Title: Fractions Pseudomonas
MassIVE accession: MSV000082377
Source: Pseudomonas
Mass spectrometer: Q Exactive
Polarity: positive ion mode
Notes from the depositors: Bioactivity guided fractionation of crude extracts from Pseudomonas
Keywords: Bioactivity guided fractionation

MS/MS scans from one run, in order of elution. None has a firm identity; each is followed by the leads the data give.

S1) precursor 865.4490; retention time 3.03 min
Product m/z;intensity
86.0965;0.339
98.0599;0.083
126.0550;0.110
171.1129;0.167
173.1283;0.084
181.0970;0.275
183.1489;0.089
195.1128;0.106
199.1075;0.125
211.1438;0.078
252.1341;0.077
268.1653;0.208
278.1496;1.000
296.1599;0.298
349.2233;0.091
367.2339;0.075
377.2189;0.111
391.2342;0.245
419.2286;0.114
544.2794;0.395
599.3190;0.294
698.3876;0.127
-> Fragments with one fitting formula: 171.1129 C8H15N2O2+, 126.0550 C6H8NO2+, 86.0965 C5H12N+. Formula: undetermined. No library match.

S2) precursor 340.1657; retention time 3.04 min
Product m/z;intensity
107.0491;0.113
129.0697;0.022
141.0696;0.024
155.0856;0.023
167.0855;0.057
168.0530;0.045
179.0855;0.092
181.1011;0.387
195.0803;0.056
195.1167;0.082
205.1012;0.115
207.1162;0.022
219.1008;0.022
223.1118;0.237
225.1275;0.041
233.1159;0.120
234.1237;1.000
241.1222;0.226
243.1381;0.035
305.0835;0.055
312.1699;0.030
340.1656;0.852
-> Tentative composition C19H22N3O3+. (p = 0.54)

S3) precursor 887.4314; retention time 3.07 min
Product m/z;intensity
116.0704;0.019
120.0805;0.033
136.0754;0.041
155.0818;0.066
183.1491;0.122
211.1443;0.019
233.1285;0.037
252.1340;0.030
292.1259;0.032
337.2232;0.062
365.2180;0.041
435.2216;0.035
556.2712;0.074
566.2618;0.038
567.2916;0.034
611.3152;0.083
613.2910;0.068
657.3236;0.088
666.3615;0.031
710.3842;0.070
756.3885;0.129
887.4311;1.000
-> Fragments with one fitting formula: 120.0805 C8H10N+, 116.0704 C5H10NO2+. Formula: undetermined. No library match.

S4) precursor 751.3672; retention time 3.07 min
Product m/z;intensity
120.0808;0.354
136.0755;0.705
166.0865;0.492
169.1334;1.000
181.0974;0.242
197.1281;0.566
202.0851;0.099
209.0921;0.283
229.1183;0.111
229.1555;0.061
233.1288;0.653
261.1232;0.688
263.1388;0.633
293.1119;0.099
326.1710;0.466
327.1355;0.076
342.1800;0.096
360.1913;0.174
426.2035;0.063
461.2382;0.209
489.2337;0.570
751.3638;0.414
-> Likely CC(C)C(NC(=O)C1CCCN1C(=O)C(N)Cc1ccc(O)cc1)C(=O)NC(CCC(=O)O)C(=O)N1CCCC1C(=O)NC(Cc1ccccc1)C(=O)O or a close isomer (C38H50N6O10, [M+H]+). Likely class: Carboxylic acids and derivatives. (p = 0.79).
Chance of each structure for C38H50N6O10 [M+H]+: 0.79 CC(C)C(NC(=O)C1CCCN1C(=O)C(N)Cc1ccc(O)cc1)C(=O)NC(CCC(=O)O)C(=O)N1CCCC1C(=O)NC(Cc1ccccc1)C(=O)O; 0.21 something else

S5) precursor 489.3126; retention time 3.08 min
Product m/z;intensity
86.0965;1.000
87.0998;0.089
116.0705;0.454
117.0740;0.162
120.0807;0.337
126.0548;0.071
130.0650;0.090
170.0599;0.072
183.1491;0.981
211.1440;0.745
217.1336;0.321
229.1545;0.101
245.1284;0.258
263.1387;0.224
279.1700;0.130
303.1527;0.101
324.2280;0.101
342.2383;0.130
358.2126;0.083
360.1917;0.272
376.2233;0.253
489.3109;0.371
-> Fragments with one fitting formula: 130.0650 C9H8N+, 120.0807 C8H10N+, 116.0705 C5H10NO2+, 86.0965 C5H12N+. Formula: undetermined. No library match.

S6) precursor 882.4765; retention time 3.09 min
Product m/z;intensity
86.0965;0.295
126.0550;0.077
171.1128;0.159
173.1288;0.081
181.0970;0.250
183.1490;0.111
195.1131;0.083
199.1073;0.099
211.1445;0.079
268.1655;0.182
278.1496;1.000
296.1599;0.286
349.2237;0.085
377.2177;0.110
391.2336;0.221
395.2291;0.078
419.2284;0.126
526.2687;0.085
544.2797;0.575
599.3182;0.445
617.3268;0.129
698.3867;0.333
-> Fragments with one fitting formula: 171.1128 C8H15N2O2+, 126.0550 C6H8NO2+, 86.0965 C5H12N+. Formula: undetermined. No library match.

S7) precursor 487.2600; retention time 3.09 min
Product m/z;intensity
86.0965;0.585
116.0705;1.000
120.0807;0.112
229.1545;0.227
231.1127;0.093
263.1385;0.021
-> Fragments with one fitting formula: 120.0807 C8H10N+, 116.0705 C5H10NO2+, 86.0965 C5H12N+. Candidate ion formulas, none certain: C30H35N2O4+ (score 0.23, explains 97%). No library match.

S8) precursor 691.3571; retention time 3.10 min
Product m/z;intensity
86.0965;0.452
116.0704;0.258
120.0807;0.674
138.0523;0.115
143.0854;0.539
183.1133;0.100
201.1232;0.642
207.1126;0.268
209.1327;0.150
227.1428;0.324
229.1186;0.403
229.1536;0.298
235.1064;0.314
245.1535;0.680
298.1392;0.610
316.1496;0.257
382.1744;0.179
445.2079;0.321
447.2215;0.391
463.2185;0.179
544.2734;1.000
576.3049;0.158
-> Fragments with one fitting formula: 143.0854 C11H11+, 120.0807 C8H10N+, 116.0704 C5H10NO2+, 86.0965 C5H12N+. Formula: undetermined. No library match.

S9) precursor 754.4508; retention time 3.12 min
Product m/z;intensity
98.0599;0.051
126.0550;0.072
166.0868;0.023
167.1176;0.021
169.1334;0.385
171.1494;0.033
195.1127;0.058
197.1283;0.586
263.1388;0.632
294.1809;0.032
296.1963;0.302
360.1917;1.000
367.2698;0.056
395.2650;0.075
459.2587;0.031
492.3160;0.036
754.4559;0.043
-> Ion C39H60N7O8+, likely [M+H]+ of C39H59N7O8; structure open. Likely class: Polypeptides. (p = 0.88).
Chance of each structure for C39H59N7O8 [M+H]+: 0.12 CC(C)C(N)C(=O)N1CCCC1C(=O)NC(C(=O)NC(C(=O)N1CCCC1C(=O)N1CCCC1C(=O)NC(Cc1ccccc1)C(=O)O)C(C)C)C(C)C (in silico); 0.88 something else

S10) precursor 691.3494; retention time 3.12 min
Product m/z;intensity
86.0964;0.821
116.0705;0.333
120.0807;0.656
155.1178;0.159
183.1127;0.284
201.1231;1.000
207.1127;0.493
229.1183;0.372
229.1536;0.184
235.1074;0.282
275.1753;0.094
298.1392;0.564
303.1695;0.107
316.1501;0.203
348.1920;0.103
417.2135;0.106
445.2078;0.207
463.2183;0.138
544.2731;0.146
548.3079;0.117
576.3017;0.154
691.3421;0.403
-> Fragments with one fitting formula: 155.1178 C8H15N2O+, 120.0807 C8H10N+, 116.0705 C5H10NO2+, 86.0964 C5H12N+. Formula: undetermined. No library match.

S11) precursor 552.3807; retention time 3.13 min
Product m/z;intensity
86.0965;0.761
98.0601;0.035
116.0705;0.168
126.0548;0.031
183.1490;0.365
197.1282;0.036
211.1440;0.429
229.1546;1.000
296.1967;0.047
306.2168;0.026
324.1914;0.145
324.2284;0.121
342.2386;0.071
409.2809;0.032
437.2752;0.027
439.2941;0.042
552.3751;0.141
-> Fragments with one fitting formula: 116.0705 C5H10NO2+, 86.0965 C5H12N+. Formula: undetermined. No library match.

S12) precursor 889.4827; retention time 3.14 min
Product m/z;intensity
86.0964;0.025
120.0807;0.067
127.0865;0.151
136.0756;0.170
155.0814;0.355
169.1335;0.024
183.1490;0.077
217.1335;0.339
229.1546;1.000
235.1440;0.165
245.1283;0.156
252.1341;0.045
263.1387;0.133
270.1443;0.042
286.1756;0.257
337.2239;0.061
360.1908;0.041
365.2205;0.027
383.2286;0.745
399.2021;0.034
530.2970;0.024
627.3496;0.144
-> [M+H]+ of C46H64N8O10; a weak lead is CCC(C)C(NC(=O)C1CCCN1C(=O)CNC(=O)C1CCCN1C(=O)C(Cc1ccccc1)NC(=O)C1CCCN1C(=O)C(Cc1ccc(O)cc1)NC(=O)C(N)C(C)C)C(=O)O or something close to it. Likely class: Carboxylic acids and derivatives. (p = 0.51).
Chance of each structure for C46H64N8O10 [M+H]+: 0.37 CCC(C)C(NC(=O)C1CCCN1C(=O)CNC(=O)C1CCCN1C(=O)C(Cc1ccccc1)NC(=O)C1CCCN1C(=O)C(Cc1ccc(O)cc1)NC(=O)C(N)C(C)C)C(=O)O; 0.03 CCC(C)C(NC(=O)C1CCCN1C(=O)CNC(=O)C1CCCN1C(=O)C(Cc1ccccc1)NC(=O)C1CCCN1C(=O)C(NC(=O)C(N)Cc1ccc(O)cc1)C(C)C)C(=O)O (in silico); 0.60 something else

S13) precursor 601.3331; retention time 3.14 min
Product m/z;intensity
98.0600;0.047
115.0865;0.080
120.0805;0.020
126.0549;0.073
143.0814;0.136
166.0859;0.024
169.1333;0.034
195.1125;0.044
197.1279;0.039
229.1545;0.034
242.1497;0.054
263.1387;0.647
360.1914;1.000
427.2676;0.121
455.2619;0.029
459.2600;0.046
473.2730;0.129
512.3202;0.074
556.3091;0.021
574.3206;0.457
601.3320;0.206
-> Precursor loses HCN to 574.3206. Tentative composition C30H45N6O7+. (p = 0.57)

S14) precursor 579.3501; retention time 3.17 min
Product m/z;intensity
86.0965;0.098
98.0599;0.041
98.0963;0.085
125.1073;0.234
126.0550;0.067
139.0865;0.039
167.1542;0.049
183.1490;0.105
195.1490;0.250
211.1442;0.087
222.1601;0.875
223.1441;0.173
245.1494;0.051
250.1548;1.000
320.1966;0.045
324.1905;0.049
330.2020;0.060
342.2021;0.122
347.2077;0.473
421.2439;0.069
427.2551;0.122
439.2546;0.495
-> Fragments with one fitting formula: 126.0550 C6H8NO2+, 125.1073 C7H13N2+, 98.0963 C6H12N+, 86.0965 C5H12N+. Candidate ion formulas, none certain: C28H47N6O7+ (score 0.29, explains 100%). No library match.

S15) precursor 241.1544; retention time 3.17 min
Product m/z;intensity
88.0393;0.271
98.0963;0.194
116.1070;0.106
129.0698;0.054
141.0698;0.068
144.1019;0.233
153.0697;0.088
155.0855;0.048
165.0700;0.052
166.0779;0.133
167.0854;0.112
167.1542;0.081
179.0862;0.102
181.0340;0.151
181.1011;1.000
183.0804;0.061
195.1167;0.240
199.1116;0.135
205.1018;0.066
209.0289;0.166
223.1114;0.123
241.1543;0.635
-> Tentative composition C12H21N2O3+. Some main peaks are unassigned, so the spectrum may be mixed.

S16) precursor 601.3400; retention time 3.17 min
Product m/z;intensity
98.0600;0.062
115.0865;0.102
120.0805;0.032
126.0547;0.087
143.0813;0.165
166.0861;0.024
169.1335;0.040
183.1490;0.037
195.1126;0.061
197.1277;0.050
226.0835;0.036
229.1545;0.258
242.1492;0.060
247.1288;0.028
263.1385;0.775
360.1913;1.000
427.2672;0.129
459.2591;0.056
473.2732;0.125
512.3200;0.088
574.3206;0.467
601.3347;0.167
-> Fragments with one fitting formula: 143.0813 C6H11N2O2+, 115.0865 C5H11N2O+, 98.0600 C5H8NO+. Formula: undetermined. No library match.

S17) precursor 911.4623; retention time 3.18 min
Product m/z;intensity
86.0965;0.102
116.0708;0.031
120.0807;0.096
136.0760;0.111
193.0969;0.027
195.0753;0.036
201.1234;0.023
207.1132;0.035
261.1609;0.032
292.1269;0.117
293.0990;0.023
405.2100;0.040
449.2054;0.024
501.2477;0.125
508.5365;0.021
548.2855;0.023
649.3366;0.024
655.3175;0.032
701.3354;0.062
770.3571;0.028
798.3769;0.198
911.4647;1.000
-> [M+Na]+ of C46H64N8O10; a weak lead is CCC(C)C(NC(=O)C1CCCN1C(=O)CNC(=O)C1CCCN1C(=O)C(Cc1ccccc1)NC(=O)C1CCCN1C(=O)C(Cc1ccc(O)cc1)NC(=O)C(N)C(C)C)C(=O)O or something close to it. Likely class: Carboxylic acids and derivatives. Another ion of the same compound would help confirm this. (p = 0.50)

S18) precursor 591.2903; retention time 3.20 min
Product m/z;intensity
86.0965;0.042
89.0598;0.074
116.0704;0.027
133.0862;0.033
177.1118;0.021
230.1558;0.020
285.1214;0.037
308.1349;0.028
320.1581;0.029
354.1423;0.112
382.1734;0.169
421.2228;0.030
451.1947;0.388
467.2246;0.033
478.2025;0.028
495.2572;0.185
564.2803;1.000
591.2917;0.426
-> Precursor loses HCN to 564.2803. Tentative composition C29H40N6NaO6+. Another ion of the same compound would help confirm this. (p = 0.78)

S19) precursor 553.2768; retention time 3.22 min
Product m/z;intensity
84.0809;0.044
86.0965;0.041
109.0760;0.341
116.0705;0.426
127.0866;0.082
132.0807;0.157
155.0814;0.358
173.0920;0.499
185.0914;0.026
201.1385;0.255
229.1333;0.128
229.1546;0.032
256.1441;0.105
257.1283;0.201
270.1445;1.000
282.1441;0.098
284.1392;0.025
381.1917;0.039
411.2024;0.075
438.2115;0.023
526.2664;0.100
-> Precursor loses HCN to 526.2664. Tentative composition C28H37N6O6+. (p = 0.57)

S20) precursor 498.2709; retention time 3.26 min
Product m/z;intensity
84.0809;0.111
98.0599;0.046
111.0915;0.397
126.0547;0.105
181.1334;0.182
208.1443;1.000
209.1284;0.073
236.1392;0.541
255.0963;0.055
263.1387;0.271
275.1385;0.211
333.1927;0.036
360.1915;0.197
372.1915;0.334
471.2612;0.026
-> Fragments with one fitting formula: 111.0915 C6H11N2+, 84.0809 C5H10N+. Candidate ion formulas, none certain: C26H36N5O5+ (score 0.15, explains 100%). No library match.

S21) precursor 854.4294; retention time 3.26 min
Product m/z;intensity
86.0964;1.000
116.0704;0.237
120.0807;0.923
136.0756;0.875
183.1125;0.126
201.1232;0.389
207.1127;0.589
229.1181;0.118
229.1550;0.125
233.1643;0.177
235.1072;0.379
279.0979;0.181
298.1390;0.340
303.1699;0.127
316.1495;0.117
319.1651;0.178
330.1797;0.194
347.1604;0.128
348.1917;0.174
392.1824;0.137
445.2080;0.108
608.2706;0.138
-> Tentative composition C42H60N7O12+. (p = 0.54)

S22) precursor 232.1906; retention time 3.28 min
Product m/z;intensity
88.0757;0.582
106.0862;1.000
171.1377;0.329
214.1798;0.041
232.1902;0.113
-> Likely N,N-bis(2-hydroxyethyl)octanamide, CCCCCCCC(=O)N(CCO)CCO (C12H25NO3, [M+H]+). Likely class: Fatty Acyls. (p = 0.78).
Chance of each structure for C12H25NO3 [M+H]+: 0.78 N,N-bis(2-hydroxyethyl)octanamide, CCCCCCCC(=O)N(CCO)CCO; 0.22 something else
